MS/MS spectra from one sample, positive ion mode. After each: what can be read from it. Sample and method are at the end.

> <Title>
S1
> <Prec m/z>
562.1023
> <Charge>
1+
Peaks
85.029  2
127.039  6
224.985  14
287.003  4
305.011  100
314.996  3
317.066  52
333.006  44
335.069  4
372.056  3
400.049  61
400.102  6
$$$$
Mass differences fit C6H10O5 to 400.049. Tentative formulas, best first: C25H24NO12S+ (score 0.67, explains 90%). If C25H24NO12S+: main product ions: 400.049 C19H14NO7S+, 333.006 C15H9O7S+, 317.066 C16H13O7+, 305.011 C14H9O6S+, 224.985 C9H5O5S+, 127.039 C6H7O3+. RT 263 s.

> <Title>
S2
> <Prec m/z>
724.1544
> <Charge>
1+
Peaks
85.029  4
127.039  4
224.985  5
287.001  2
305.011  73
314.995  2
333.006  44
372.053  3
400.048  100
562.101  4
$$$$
Mass differences fit C12H20O10 to 400.048. Tentative formulas, best first: C25H35NNaO22+ (score 0.26, explains 100%). RT 264 s.

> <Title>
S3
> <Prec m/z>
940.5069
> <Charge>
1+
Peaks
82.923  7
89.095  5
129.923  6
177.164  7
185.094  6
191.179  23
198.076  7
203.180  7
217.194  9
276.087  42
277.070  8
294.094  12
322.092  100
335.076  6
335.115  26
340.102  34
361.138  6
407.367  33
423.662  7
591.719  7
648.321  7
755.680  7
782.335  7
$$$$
Tentative composition C44H78NO20+. This scan alone may not settle the call. Estimated probability 0.80. RT 351 s.
Fragment ions: 177.164 = C13H21+; 191.179 = C14H23+; 198.076 = C9H12NO4+; 203.180 = C15H23+; 217.194 = C16H25+; 276.087 = C14H14NO5+; 277.070 = C14H13O6+; 322.092 = C15H16NO7+; 335.076 = C16H15O8+; 335.115 = C20H17NO4+•; 340.102 = C15H18NO8+; 407.367 = C30H47+

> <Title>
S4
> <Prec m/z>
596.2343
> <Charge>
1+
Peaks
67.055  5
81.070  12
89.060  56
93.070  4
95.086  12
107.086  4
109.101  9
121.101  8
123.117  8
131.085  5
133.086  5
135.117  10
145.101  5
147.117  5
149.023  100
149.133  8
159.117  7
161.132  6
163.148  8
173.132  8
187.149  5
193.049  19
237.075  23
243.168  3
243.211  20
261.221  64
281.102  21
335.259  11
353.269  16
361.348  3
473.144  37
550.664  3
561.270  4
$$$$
Likely formula C28H34O13 ([M+NH4]+, ion C28H38NO13+). Estimated probability 0.90. RT 370 s.
Fragment ions: 67.055 = C5H7+; 81.070 = C6H9+; 89.060 = C4H9O2+; 93.070 = C7H9+; 95.086 = C7H11+; 109.101 = C8H13+; 121.101 = C9H13+; 123.117 = C9H15+; 131.085 = C10H11+; 133.086 = C6H13O3+; 135.117 = C10H15+; 145.101 = C11H13+; 147.117 = C11H15+; 149.023 = C8H5O3+; 149.133 = C11H17+; 159.117 = C12H15+; 161.132 = C12H17+; 163.148 = C12H19+; 173.132 = C13H17+; 187.149 = C14H19+; 193.049 = C10H9O4+; 237.075 = C12H13O5+; 243.211 = C18H27+; 261.221 = C18H29O+; 281.102 = C14H17O6+
Candidates for C28H34O13 [M+NH4]+, with the chance of each: O=C(OCCOCCO)c1ccccc1C(=O)OCCOCCOC(=O)c1ccccc1C(=O)OCCOCCO 0.26; not listed 0.74

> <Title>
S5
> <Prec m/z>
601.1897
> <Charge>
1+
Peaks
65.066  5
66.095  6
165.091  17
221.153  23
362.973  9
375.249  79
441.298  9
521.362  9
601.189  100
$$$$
Composition C28H34NaO13+; not identified further. Another ion of the same compound would help confirm this. RT 372 s.

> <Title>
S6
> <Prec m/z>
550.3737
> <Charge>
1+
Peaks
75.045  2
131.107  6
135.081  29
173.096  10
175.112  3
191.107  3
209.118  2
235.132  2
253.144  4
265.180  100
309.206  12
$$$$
[M+NH4]+ of C31H48O7; best candidate, uncertain: CCCCOCCOCC(O)COc1ccc(C(C)(C)c2ccc(OCC(O)COCCCC)cc2)cc1. Class: Benzene and substituted derivatives. Estimated probability 0.65. RT 442 s.
Fragment ions: 131.107 = C7H15O2+; 135.081 = C9H11O+; 173.096 = C12H13O+; 253.144 = C14H21O4+; 265.180 = C16H25O3+; 309.206 = C18H29O4+
Candidates for C31H48O7 [M+NH4]+, with the chance of each: CCCCOCCOCC(O)COc1ccc(C(C)(C)c2ccc(OCC(O)COCCCC)cc2)cc1 0.65; CC(C)COCCOCC(O)COc1ccc(C(C)(C)c2ccc(OCC(O)COCC(C)C)cc2)cc1 (in silico) 0.03; not listed 0.32

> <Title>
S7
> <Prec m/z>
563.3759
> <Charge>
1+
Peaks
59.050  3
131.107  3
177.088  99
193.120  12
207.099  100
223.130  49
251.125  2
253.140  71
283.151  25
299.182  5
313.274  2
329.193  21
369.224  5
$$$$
Tentative formulas, best first: C27H56NaO10+ (score 0.27, explains 97%). RT 449 s.

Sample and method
Species: Brassica juncea
Instrument: Orbitrap Fusion
Run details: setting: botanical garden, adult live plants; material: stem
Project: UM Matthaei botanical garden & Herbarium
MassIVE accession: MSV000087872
